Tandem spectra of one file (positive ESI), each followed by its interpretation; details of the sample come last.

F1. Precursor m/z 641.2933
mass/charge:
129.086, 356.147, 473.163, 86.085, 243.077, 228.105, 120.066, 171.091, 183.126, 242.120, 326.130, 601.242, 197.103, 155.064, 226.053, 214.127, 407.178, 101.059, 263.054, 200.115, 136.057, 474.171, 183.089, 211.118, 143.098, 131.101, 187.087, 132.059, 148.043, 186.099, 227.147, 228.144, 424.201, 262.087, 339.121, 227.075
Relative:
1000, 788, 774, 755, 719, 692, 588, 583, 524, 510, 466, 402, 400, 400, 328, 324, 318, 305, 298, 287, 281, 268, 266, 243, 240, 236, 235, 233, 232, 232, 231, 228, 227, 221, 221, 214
By mass alone: 171.091 C11H11N2+, 120.066 C4H10NO3+. RT 3.5 min.

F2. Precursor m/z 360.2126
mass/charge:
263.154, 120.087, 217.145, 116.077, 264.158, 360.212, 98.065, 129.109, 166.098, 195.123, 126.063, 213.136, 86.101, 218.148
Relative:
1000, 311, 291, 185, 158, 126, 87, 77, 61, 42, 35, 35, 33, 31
Best ion formula, uncertain: C16H30N3O6+. The call may need more than this one scan. RT 2.7 min.

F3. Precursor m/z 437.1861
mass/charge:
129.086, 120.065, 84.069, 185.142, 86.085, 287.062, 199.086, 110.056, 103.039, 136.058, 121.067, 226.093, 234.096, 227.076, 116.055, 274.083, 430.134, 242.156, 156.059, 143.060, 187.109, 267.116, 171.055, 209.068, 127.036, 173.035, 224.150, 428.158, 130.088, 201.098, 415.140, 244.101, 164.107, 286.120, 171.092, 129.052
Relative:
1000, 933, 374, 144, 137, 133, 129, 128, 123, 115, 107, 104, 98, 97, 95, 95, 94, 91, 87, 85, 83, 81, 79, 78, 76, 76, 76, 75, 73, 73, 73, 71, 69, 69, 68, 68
By mass alone: 143.060 C9H7N2+, 120.065 C4H10NO3+, 103.039 C4H7O3+. RT 3.6 min.

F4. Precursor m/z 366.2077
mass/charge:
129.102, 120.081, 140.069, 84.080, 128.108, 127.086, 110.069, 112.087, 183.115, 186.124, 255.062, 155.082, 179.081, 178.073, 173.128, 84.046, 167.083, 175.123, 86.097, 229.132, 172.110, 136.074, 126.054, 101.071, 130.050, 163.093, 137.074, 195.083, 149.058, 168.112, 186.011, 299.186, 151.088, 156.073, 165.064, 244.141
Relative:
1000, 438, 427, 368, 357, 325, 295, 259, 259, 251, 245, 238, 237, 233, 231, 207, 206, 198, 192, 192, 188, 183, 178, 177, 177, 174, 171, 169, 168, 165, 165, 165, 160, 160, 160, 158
By mass alone: 130.050 C5H8NO3+, 128.108 C7H14NO+, 120.081 C8H10N+, 101.071 C4H9N2O+, 84.080 C5H10N+. RT 2.3 min.

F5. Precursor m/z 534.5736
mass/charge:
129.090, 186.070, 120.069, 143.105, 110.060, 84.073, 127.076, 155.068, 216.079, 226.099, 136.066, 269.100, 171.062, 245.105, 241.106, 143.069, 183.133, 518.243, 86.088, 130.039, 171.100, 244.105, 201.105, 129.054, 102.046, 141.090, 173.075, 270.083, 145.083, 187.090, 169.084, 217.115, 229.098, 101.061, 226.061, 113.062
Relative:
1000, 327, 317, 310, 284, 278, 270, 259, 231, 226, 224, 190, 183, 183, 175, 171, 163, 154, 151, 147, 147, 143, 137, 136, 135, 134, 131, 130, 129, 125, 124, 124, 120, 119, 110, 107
By mass alone: 130.039 C7H4N3+, 127.076 C7H11O2+. RT 3.1 min.

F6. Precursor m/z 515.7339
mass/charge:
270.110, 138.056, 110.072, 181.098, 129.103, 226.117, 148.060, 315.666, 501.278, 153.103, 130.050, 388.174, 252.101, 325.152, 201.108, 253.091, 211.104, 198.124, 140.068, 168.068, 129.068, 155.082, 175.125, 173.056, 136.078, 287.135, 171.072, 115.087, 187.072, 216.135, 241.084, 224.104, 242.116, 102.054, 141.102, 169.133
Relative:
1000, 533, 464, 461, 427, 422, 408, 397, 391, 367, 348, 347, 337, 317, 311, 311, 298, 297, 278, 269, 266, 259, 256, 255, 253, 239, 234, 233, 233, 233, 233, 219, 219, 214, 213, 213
By mass alone: 138.056 C7H8NO2+, 130.050 C5H8NO3+, 129.103 C6H13N2O+, 115.087 C5H11N2O+, 102.054 C4H8NO2+. RT 2.3 min.

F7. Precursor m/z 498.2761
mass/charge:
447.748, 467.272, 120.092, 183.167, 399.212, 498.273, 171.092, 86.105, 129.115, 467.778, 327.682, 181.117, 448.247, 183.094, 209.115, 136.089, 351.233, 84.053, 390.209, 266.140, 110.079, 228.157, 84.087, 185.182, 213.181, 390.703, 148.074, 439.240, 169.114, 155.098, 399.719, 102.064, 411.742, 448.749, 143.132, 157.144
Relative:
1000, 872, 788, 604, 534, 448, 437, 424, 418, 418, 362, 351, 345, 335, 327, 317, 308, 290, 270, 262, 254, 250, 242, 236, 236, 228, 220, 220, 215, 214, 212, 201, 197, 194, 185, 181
By mass alone: 157.144 C7H17N4+. RT 3.3 min.

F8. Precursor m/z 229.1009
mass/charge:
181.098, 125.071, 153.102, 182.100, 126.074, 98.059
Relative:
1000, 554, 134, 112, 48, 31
[M+H]+ of C10H16N2O2S; a weak lead is cyclo(methionylpropyl), CSCCC1NC(=O)C2CCCN2C1=O or something close to it. RT 2.3 min.
Possible structures for C10H16N2O2S [M+H]+ (probability): cyclo(methionylpropyl), CSCCC1NC(=O)C2CCCN2C1=O: 0.60 | none of these: 0.40
Assigned peaks: 125.071: C6H9N2O+ | 153.102: C8H13N2O+ (loss of C2H4OS) | 181.098: C9H13N2O2+ (loss of CH4S)

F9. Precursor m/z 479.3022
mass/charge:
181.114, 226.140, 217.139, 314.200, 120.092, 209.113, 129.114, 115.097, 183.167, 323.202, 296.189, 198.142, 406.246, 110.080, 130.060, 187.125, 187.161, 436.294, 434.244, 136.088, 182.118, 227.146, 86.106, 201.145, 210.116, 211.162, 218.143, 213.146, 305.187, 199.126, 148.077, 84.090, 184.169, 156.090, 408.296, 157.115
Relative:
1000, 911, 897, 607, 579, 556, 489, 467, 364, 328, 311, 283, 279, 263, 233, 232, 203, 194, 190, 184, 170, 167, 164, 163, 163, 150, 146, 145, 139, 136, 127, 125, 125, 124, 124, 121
Mass differences fit HNCO to 436.294, C2H7N to 434.244. By mass alone: 115.097 C4H11N4+. RT 3.3 min.

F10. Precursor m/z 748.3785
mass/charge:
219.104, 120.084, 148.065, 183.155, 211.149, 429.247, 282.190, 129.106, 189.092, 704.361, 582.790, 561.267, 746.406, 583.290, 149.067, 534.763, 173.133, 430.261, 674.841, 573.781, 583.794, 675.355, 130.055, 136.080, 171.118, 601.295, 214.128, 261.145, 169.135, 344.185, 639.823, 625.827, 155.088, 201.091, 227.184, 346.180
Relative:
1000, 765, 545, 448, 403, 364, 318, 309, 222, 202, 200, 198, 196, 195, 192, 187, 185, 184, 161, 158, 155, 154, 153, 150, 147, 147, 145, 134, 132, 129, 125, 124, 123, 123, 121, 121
By mass alone: 173.133 C13H17+, 171.118 C13H15+. RT 3.7 min.

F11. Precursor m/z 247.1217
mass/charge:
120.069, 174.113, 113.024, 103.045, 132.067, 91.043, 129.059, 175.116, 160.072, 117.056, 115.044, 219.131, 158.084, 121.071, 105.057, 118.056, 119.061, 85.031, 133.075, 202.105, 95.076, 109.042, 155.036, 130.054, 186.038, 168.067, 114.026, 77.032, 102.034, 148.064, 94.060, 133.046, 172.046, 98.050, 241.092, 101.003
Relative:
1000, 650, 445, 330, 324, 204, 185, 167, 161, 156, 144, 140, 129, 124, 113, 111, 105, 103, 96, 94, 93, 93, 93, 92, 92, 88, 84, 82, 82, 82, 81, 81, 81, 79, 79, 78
By mass alone: 102.034 C7H4N+. RT 3.6 min.

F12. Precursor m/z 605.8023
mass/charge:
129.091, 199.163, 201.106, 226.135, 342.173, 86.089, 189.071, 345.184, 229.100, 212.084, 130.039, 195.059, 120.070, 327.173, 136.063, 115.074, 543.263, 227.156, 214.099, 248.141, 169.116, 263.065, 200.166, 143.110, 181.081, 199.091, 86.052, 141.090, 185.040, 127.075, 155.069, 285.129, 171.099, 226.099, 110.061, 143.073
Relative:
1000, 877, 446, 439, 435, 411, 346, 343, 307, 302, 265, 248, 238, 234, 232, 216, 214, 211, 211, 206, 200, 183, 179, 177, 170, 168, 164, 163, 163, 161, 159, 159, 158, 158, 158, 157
By mass alone: 130.039 C7H4N3+, 129.091 C7H13O2+. RT 3.4 min.

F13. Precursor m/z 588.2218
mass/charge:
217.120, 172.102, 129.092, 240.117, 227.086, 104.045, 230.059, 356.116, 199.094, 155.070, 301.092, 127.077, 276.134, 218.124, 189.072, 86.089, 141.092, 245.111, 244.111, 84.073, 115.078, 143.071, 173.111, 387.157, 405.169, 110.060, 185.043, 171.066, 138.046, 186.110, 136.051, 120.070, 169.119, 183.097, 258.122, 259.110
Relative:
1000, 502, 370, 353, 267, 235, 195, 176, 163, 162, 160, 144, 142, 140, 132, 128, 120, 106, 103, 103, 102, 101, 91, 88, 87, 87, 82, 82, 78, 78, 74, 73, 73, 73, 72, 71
By mass alone: 143.071 C7H11O3+, 141.092 C8H13O2+, 110.060 C6H8NO+. RT 2.4 min.

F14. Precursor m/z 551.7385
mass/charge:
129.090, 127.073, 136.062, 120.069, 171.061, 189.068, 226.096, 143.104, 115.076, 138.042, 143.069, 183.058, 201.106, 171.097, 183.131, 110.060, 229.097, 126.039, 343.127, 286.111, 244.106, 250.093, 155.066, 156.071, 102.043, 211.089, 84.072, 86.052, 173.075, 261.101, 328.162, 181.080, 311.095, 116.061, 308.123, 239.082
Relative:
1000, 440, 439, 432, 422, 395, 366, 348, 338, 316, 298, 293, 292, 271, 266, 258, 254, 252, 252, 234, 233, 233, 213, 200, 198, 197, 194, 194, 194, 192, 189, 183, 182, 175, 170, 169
By mass alone: 115.076 C6H11O2+, 110.060 C6H8NO+. RT 2.5 min.

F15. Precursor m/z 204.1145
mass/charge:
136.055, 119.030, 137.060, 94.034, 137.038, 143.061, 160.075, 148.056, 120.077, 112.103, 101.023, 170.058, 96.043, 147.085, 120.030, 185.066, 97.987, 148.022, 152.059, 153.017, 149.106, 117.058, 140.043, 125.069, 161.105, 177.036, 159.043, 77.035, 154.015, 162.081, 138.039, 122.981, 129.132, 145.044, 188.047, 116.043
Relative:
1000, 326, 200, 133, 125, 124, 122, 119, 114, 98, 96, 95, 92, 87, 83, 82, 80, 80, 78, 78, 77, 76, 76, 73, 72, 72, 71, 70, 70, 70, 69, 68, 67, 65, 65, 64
Unknown. RT 2.8 min.

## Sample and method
Listed for the study as a whole: Staphylococcus aureus, Staphylococcus haemolyticus, Acinetobacter pittii, Pantoea conspicua
Acquired on: maXis
Study design: Bacterial isolates from the International Space Station were extracted with 50% methanol and profiled by C18 LC-MS/MS in positive mode. The study pairs metabolomic data with metagenomes of each isolate. Runs include isolate samples, solvent and resuspension buffer blanks.
Method: C18 reversed phase, positive mode, maXis Impact
Material: bacterial isolate extract
Extract: 50% methanol
Data set: Metabolome vs Metagenome Project
Accession: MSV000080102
